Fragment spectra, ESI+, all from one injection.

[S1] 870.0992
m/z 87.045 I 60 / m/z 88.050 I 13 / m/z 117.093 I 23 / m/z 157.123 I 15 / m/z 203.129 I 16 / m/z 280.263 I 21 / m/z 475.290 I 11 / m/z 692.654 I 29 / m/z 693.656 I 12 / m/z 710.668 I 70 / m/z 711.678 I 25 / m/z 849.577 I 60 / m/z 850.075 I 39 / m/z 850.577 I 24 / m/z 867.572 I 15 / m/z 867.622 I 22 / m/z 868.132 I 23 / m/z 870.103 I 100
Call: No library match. No formula scored well. Fragments with one fitting formula: 157.123 C9H17O2+, 87.045 C4H7O2+. Observed at 560 s.

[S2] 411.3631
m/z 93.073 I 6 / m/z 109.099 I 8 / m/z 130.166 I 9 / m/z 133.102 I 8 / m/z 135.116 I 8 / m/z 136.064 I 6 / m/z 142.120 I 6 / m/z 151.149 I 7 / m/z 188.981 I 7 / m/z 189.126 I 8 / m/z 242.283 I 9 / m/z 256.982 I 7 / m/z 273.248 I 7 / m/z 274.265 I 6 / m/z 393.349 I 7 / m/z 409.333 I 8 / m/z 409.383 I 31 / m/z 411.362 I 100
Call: Composition C29H47O+; not identified further. This scan alone may not settle the call. Observed at 550 s.

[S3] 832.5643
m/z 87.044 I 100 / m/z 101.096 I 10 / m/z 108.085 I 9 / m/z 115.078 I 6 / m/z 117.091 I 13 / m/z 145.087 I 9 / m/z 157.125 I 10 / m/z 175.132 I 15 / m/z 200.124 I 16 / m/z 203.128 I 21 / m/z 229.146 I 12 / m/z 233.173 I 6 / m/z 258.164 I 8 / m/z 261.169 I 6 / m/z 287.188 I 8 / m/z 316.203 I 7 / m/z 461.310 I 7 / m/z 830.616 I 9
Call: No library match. No formula scored well. Fragments with one fitting formula: 117.091 C6H13O2+, 87.044 C4H7O2+. Observed at 551 s.

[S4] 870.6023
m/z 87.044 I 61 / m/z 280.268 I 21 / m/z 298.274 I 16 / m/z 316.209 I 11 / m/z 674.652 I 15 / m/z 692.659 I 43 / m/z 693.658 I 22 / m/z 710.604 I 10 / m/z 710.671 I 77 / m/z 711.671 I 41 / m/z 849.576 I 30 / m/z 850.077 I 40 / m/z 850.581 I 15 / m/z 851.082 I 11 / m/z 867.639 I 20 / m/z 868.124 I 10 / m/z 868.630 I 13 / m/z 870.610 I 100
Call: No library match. No formula scored well. Fragments with one fitting formula: 87.044 C4H7O2+. Observed at 559 s.

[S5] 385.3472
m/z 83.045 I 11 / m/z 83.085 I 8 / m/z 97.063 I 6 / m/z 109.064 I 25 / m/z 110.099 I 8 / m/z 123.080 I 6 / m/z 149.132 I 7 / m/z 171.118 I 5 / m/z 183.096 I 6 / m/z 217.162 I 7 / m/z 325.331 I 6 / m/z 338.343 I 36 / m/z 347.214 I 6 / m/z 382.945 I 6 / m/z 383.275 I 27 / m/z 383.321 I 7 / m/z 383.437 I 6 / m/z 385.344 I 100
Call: Ion formula probably C27H45O+. Observed at 562 s.

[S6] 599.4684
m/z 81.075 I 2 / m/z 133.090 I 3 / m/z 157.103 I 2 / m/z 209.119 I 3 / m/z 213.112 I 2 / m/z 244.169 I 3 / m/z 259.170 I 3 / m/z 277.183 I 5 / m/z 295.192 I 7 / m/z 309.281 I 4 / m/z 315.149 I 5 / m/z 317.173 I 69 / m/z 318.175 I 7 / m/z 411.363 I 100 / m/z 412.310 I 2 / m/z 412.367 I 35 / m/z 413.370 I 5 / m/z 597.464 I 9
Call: Ion formula probably C38H63O5+. This scan alone may not settle the call. Observed at 550 s.
Annotated peaks: m/z 295.192 C17H27O4+; m/z 317.173 C19H25O4+; m/z 411.363 C29H47O+

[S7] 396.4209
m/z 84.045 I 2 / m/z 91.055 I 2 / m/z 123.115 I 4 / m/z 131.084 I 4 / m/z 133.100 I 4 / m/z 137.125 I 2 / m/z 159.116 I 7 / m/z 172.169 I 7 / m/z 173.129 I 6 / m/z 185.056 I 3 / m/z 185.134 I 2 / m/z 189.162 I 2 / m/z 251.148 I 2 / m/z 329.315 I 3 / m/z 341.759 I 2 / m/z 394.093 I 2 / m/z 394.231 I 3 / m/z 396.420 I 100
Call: Ion formula probably C26H54NO+. This scan alone may not settle the call. Observed at 561 s.

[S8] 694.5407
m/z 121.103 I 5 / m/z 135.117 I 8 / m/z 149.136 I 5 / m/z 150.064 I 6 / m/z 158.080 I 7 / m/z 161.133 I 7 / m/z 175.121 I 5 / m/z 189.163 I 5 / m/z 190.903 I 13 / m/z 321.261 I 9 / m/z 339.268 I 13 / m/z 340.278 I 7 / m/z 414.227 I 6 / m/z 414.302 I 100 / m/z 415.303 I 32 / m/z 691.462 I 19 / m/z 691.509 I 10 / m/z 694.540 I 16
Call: Ion formula probably C44H72NO5+. This scan alone may not settle the call. Observed at 552 s.

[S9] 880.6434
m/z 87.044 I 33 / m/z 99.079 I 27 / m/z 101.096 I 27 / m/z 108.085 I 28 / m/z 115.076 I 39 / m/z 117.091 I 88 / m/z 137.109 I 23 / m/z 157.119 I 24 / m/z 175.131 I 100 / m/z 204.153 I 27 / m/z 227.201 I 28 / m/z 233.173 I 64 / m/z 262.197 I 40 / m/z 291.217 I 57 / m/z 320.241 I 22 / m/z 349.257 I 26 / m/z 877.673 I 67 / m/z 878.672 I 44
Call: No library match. No formula scored well. Fragments with one fitting formula: 117.091 C6H13O2+, 115.076 C6H11O2+, 87.044 C4H7O2+. Observed at 558 s.

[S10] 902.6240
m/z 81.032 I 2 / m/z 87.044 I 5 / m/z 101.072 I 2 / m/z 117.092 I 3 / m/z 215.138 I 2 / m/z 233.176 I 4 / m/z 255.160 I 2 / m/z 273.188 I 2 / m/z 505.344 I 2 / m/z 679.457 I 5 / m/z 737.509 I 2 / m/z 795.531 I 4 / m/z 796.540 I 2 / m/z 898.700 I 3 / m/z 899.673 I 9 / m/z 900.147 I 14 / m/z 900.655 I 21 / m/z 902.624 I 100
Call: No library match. No formula scored well. Fragments with one fitting formula: 117.092 C6H13O2+, 87.044 C4H7O2+. Observed at 555 s.

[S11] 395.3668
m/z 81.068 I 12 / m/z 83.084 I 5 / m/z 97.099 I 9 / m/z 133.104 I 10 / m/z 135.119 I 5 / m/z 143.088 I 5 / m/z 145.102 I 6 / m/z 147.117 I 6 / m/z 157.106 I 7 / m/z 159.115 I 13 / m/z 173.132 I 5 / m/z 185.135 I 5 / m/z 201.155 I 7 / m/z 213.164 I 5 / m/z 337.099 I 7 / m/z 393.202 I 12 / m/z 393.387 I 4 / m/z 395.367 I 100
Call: Ion formula probably C29H47+. Observed at 555 s.

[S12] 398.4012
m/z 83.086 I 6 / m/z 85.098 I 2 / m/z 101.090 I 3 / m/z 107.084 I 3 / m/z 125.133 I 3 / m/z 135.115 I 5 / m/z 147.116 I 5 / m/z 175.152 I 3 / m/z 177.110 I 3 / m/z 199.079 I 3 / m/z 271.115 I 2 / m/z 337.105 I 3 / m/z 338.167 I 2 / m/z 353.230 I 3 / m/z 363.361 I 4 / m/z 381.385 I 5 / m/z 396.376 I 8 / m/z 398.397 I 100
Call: Ion formula probably C25H52NO2+. This scan alone may not settle the call. Observed at 553 s.

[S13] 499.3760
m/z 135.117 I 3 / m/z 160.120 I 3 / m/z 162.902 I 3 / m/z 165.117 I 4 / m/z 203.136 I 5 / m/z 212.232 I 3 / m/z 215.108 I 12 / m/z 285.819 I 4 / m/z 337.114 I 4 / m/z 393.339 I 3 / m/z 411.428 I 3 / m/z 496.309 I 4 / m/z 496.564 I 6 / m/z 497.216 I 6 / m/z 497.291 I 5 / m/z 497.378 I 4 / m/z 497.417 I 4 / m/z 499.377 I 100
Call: Ion formula probably C30H52NaO4+. This scan alone may not settle the call. Observed at 548 s.

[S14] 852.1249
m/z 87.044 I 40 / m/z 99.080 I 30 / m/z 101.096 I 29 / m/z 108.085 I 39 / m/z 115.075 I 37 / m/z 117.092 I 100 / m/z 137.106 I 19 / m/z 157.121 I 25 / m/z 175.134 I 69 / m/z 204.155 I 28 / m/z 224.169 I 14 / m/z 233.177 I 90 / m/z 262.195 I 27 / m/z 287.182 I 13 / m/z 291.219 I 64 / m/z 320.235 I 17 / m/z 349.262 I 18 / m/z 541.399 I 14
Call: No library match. No formula scored well. Fragments with one fitting formula: 137.106 C8H13N2+, 101.096 C6H13O+, 87.044 C4H7O2+. Observed at 550 s.

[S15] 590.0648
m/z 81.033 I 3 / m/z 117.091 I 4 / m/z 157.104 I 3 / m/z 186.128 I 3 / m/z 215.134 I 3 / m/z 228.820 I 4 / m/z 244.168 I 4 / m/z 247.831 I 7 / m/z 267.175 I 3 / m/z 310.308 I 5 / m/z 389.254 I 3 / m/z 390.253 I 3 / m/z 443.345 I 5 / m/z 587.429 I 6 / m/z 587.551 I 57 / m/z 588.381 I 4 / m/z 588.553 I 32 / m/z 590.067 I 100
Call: Reads as inorganic or metal-containing ion. Observed at 546 s.

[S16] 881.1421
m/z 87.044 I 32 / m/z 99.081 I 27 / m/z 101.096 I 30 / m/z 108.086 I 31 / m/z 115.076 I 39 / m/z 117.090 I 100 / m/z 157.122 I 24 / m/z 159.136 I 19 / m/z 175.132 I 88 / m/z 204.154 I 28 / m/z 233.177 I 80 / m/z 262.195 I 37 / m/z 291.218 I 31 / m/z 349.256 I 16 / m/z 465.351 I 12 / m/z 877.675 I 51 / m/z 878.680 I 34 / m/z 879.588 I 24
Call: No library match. No formula scored well. Fragments with one fitting formula: 101.096 C6H13O+, 99.081 C6H11O+, 87.044 C4H7O2+. Observed at 558 s.

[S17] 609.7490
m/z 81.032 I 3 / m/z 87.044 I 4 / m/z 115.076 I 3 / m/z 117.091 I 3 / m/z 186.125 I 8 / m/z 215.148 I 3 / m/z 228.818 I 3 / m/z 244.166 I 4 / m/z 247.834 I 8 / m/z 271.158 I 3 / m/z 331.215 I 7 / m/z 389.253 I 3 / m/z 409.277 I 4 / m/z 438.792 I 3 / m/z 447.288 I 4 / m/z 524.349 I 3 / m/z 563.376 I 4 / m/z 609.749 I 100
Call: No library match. No formula scored well. Fragments with one fitting formula: 117.091 C6H13O2+, 115.076 C6H11O2+, 87.044 C4H7O2+. Observed at 558 s.

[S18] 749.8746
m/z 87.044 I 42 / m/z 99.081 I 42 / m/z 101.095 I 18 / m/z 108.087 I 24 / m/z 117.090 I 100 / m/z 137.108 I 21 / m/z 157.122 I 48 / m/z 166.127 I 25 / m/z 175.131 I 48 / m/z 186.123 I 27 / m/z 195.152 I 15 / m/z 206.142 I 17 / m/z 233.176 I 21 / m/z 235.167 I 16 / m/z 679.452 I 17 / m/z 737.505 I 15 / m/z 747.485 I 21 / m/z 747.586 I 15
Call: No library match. No formula scored well. Fragments with one fitting formula: 157.122 C9H17O2+, 99.081 C6H11O+, 87.044 C4H7O2+. Observed at 553 s.

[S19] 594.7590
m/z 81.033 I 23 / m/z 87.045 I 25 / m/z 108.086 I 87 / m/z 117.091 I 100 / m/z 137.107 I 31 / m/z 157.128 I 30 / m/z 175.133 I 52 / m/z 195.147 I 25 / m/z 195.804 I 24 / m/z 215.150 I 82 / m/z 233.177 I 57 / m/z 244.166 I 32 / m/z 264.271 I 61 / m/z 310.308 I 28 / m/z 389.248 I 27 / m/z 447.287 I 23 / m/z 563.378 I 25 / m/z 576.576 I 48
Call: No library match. No formula scored well. Fragments with one fitting formula: 137.107 C8H13N2+, 117.091 C6H13O2+. Observed at 560 s.

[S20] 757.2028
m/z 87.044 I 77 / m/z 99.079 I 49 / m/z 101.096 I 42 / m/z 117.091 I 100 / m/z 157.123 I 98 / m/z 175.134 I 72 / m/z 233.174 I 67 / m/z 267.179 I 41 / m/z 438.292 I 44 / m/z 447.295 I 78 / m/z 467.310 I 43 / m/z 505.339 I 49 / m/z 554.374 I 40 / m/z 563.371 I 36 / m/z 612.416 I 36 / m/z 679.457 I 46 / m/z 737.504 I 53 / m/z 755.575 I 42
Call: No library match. No formula scored well. Fragments with one fitting formula: 117.091 C6H13O2+, 87.044 C4H7O2+. Observed at 554 s.

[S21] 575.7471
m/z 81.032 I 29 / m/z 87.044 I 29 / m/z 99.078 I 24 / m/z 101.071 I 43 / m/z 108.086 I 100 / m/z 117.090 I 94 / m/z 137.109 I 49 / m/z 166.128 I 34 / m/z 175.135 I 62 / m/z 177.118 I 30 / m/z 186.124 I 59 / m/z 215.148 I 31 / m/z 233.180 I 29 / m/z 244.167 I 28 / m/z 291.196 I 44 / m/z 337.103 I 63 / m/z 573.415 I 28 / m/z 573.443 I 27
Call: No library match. No formula scored well. Fragments with one fitting formula: 101.071 C4H9N2O+, 87.044 C4H7O2+. Observed at 547 s.

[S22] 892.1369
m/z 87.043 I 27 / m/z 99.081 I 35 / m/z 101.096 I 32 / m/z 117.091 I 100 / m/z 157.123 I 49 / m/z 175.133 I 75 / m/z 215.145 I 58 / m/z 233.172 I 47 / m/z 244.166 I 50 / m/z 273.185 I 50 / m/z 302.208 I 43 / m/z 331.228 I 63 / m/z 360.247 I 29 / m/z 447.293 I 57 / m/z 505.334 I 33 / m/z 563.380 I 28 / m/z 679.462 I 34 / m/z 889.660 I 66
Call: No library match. No formula scored well. Fragments with one fitting formula: 157.123 C9H17O2+, 117.091 C6H13O2+, 99.081 C6H11O+, 87.043 C4H7O2+. Observed at 556 s.

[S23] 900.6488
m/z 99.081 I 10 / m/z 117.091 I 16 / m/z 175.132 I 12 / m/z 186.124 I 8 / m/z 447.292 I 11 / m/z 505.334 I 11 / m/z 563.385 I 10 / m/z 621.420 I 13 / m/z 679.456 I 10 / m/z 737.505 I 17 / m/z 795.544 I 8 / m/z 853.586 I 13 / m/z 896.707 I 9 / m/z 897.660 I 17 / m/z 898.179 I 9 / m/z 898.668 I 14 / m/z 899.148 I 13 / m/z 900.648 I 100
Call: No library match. No formula scored well. Fragments with one fitting formula: 117.091 C6H13O2+, 99.081 C6H11O+. Observed at 558 s.

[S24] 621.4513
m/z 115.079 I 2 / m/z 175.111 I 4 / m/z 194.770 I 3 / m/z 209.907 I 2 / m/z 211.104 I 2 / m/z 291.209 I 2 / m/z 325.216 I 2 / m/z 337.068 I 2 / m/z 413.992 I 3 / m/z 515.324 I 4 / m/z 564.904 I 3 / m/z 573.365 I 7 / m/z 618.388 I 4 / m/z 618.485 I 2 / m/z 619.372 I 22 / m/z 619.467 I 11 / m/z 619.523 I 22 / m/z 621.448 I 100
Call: Ion formula probably C38H62NaO5+. Another ion of the same compound would help confirm this. Observed at 550 s.

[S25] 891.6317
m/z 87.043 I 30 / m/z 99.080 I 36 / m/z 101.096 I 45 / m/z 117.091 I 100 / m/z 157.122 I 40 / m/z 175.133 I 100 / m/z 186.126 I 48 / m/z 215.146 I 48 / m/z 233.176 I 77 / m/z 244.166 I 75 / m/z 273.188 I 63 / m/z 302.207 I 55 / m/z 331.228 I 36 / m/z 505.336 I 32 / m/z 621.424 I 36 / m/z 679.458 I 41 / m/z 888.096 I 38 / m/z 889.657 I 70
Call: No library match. No formula scored well. Fragments with one fitting formula: 117.091 C6H13O2+, 87.043 C4H7O2+. Observed at 557 s.

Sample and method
Organism: Homo sapiens
MS platform: maXis
Preparation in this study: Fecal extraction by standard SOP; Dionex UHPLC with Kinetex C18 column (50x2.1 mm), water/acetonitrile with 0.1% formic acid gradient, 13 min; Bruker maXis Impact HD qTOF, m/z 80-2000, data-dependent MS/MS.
Run details: material: feces
Project: Danone fermentation study
Tags: fecal, fermentation, fermented foods
